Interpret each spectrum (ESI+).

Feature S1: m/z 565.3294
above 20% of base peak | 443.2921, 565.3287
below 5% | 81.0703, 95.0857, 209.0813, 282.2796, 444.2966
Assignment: Small ions: 95.0857 C7H11+, 81.0703 C6H9+. No formula scored well. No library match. RT 7.8 min.

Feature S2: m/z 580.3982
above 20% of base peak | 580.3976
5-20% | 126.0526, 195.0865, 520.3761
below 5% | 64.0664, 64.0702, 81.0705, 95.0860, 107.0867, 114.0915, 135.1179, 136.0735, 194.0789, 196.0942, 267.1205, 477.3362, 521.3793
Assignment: Small ions: 81.0705 C6H9+. No formula scored well. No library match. RT 7.8 min.

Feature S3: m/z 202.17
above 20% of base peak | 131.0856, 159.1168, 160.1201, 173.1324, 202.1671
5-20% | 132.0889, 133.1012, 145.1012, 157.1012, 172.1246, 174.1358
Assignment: Small ions: 173.1324 C13H17+, 159.1168 C12H15+, 145.1012 C11H13+, 131.0856 C10H11+. No formula scored well. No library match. RT 7.8 min.

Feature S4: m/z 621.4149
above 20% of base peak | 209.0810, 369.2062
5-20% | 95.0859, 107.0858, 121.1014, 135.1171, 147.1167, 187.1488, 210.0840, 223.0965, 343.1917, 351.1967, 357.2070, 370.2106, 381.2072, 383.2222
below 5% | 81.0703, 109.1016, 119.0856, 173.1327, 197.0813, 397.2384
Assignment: Small ions: 147.1167 C11H15+, 107.0858 C8H11+, 95.0859 C7H11+. No formula scored well. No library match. RT 7.9 min.

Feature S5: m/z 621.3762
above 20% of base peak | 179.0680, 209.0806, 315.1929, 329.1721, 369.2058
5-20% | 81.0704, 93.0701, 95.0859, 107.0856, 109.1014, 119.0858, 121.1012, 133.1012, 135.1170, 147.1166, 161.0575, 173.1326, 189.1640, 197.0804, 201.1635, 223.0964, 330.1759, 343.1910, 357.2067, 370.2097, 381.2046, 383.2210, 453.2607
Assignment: Small ions: 173.1326 C13H17+, 147.1166 C11H15+, 119.0858 C9H11+, 109.1014 C8H13+, 107.0856 C8H11+, 95.0859 C7H11+, 93.0701 C7H9+, 81.0704 C6H9+. No formula scored well. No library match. RT 7.9 min.

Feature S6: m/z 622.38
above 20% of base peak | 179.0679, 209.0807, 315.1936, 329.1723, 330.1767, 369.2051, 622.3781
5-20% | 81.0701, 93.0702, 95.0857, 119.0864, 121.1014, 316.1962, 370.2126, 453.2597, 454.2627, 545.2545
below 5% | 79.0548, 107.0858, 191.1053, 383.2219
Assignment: Small ions: 119.0864 C9H11+, 95.0857 C7H11+, 93.0702 C7H9+, 81.0701 C6H9+. No formula scored well. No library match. RT 7.9 min.

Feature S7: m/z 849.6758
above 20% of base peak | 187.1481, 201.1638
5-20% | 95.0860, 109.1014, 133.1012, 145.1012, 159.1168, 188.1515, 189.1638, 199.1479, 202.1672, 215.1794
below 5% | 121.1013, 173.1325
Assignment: Small ions: 159.1168 C12H15+, 145.1012 C11H13+, 109.1014 C8H13+, 95.0860 C7H11+. No formula scored well. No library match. RT 7.9 min.

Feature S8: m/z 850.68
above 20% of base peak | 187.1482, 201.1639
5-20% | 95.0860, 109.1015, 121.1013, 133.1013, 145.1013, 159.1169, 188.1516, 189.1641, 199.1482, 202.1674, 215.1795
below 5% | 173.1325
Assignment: Small ions: 159.1169 C12H15+, 145.1013 C11H13+, 109.1015 C8H13+, 95.0860 C7H11+. No formula scored well. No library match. RT 7.9 min.

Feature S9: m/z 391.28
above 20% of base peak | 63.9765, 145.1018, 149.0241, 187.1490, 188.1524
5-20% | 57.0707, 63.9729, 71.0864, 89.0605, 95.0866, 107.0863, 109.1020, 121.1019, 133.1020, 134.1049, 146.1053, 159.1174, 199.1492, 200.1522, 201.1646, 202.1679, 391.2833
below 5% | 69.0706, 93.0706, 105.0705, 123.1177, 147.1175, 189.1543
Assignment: Small ions: 159.1174 C12H15+, 145.1018 C11H13+, 109.1020 C8H13+, 107.0863 C8H11+, 89.0605 C4H9O2+, 71.0864 C5H11+, 57.0707 C4H9+. No formula scored well. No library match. RT 7.9 min.

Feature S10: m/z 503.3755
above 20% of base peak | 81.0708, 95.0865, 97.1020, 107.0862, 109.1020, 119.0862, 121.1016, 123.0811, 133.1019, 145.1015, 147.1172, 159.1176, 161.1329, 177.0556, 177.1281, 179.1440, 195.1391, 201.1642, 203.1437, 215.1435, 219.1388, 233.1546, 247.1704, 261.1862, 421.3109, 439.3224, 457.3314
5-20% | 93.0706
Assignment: Small ions: 161.1329 C12H17+, 159.1176 C12H15+, 147.1172 C11H15+, 145.1015 C11H13+, 123.0811 C8H11O+, 119.0862 C9H11+, 109.1020 C8H13+, 107.0862 C8H11+, 97.1020 C7H13+, 95.0865 C7H11+, 93.0706 C7H9+, 81.0708 C6H9+. No formula scored well. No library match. RT 7.9 min.

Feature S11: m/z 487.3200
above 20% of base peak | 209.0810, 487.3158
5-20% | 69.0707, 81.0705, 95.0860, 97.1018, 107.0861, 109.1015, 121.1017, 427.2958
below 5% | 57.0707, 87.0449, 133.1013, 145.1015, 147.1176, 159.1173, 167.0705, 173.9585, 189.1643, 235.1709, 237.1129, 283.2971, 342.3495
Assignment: Small ions: 159.1173 C12H15+, 147.1176 C11H15+, 145.1015 C11H13+, 109.1015 C8H13+, 107.0861 C8H11+, 97.1018 C7H13+, 95.0860 C7H11+, 87.0449 C4H7O2+, 81.0705 C6H9+, 69.0707 C5H9+, 57.0707 C4H9+. No formula scored well. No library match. RT 8.0 min.

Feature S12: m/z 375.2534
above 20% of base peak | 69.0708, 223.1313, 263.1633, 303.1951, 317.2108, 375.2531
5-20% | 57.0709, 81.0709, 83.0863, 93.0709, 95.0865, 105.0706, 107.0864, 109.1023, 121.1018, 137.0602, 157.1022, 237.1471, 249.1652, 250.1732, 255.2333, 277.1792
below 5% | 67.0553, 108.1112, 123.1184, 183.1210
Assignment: Small ions: 157.1022 C12H13+, 107.0864 C8H11+, 105.0706 C8H9+, 95.0865 C7H11+, 93.0709 C7H9+, 83.0863 C6H11+, 81.0709 C6H9+, 69.0708 C5H9+. No formula scored well. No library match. RT 8.0 min.

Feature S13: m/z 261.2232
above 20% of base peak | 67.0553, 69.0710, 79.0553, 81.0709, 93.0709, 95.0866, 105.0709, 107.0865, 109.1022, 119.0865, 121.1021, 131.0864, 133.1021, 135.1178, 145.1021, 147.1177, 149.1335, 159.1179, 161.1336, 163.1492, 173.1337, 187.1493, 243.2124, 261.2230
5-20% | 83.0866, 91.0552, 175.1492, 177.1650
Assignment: Small ions: 173.1337 C13H17+, 163.1492 C12H19+, 161.1336 C12H17+, 159.1179 C12H15+, 149.1335 C11H17+, 147.1177 C11H15+, 145.1021 C11H13+, 131.0864 C10H11+, 119.0865 C9H11+, 109.1022 C8H13+, 107.0865 C8H11+, 105.0709 C8H9+, 95.0866 C7H11+, 93.0709 C7H9+, 91.0552 C7H7+, 79.0553 C6H7+. Possible markers: 91.0552 (benzyl or tropylium). No formula scored well. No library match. RT 8.0 min.

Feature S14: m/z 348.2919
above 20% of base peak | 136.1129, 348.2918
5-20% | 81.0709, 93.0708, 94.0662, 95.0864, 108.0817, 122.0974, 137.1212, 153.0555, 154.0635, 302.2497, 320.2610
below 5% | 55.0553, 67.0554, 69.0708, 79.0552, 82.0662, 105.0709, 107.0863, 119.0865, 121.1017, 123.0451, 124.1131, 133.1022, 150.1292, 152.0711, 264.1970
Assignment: Small ions: 152.0711 C8H10NO2+, 136.1129 C9H14N+, 124.1131 C8H14N+, 123.0451 C7H7O2+, 122.0974 C8H12N+, 119.0865 C9H11+, 108.0817 C7H10N+, 107.0863 C8H11+, 105.0709 C8H9+, 95.0864 C7H11+, 93.0708 C7H9+, 82.0662 C5H8N+, 81.0709 C6H9+, 79.0552 C6H7+, 69.0708 C5H9+. No formula scored well. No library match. RT 8.0 min.

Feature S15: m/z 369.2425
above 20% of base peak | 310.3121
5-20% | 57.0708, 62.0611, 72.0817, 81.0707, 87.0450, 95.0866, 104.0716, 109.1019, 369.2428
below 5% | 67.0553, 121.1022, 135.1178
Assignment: Small ions: 109.1019 C8H13+, 104.0716 C4H10NO2+, 87.0450 C4H7O2+, 81.0707 C6H9+, 72.0817 C4H10N+, 57.0708 C4H9+. No formula scored well. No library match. RT 8.0 min.

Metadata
Sample origin: Euphorbiaceae
Mass spectrometer: Q-Exactive Plus
Preparation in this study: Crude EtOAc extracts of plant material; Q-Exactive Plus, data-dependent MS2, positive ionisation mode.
Extract: ethyl acetate
Setting: New Caledonia
Material: plant crude extract
Method: Q-Exactive Plus, ddMS2, positive mode
Project: New Caledonian Euphorbiaceae part1
